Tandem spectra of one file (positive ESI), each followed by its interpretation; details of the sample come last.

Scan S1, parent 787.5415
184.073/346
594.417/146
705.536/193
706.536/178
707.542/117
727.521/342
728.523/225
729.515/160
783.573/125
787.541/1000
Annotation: Precursor loses C2H4O2 to 727.521. Formula: undetermined. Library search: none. Eluted at 10.3 min.

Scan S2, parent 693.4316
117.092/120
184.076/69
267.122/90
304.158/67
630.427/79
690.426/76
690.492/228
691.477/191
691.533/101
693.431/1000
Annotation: Low-mass fragments fit 117.092 C6H13O2+. Formula: undetermined. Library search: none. Eluted at 9.1 min.

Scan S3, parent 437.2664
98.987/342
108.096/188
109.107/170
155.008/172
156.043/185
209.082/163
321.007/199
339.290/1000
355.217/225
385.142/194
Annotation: Precursor loses H3PO4 to 339.290. Formula: undetermined. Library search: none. Eluted at 7.3 min.

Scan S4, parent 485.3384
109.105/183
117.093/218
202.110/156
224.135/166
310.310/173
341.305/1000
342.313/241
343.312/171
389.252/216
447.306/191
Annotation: Formula: undetermined. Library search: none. Eluted at 7.3 min.

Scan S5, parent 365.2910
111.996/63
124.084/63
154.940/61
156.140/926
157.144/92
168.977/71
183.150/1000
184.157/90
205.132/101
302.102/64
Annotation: Tentative composition C20H37N4O2+. This ion alone may not settle the call. Confidence 0.90. Eluted at 4.0 min.
Fragment ions: 183.150 = C10H19N2O+ loss of C10H18N2O; 205.132 = C12H17N2O+ loss of C8H20N2O

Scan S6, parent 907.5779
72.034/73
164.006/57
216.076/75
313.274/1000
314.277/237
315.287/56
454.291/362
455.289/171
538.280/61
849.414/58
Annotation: Tentative composition C42H89N2O14P2+. A better scan would help confirm this. Confidence 0.76. Eluted at 6.6 min.
Fragment ions: 313.274 = C19H37O3+; 315.287 = C19H39O3+; 454.291 = C21H45NO7P+

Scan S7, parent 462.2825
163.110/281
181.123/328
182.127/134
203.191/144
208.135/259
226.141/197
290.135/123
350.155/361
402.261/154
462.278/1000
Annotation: Precursor loses C2H4O2 to 402.261. Formula: undetermined. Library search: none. Eluted at 7.8 min.

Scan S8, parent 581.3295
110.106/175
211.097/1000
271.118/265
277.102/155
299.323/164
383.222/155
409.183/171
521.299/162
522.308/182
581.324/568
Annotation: Formula: undetermined. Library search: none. Eluted at 8.3 min.

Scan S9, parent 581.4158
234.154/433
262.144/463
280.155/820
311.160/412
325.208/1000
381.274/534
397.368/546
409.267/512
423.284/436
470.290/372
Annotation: Formula candidates: C32H57N2O7+ 0.26. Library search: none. Eluted at 8.8 min.

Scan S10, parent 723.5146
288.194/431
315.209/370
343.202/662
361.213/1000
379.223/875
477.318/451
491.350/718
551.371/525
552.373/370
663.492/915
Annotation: Precursor loses C2H4O2 to 663.492. Formula: undetermined. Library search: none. Eluted at 9.9 min.

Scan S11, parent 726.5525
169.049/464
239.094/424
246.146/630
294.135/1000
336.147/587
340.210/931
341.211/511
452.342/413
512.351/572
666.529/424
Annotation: Tentative composition C41H76NO9+. Confidence 0.68. Eluted at 10.9 min.
Fragment ions: 169.049 = C8H9O4+; 294.135 = C15H20NO5+; 336.147 = C17H22NO6+; 341.211 = C22H29O3+; 666.529 = C39H72NO7+ loss of C2H4O2

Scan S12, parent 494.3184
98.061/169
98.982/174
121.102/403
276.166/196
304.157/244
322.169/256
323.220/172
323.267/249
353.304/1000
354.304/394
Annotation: Low-mass fragments fit 121.102 C9H13+, 98.061 C5H8NO+. Formula: undetermined. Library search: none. Eluted at 7.1 min.

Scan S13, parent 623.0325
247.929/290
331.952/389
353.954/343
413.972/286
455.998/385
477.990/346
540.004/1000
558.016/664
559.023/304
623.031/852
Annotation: Formula: undetermined. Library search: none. Eluted at 5.4 min.

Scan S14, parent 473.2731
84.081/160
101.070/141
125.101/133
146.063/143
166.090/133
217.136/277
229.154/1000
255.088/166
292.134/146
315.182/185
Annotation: Low-mass fragments fit 101.070 C4H9N2O+, 84.081 C5H10N+. Formula: undetermined. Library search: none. Eluted at 3.7 min.

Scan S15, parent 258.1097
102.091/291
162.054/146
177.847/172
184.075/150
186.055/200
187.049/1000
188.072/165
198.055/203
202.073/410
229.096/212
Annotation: Formula: undetermined. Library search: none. Eluted at 3.3 min.

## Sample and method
Species named by the depositors: Homo sapiens
Mass spectrometer: maXis
Preparation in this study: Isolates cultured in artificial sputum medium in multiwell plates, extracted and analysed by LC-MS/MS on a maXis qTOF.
Material: culture
Medium: artificial sputum medium
Project: CF Strains ASM Media
Tags: Cystic Fibrosis, isolates, pathogen
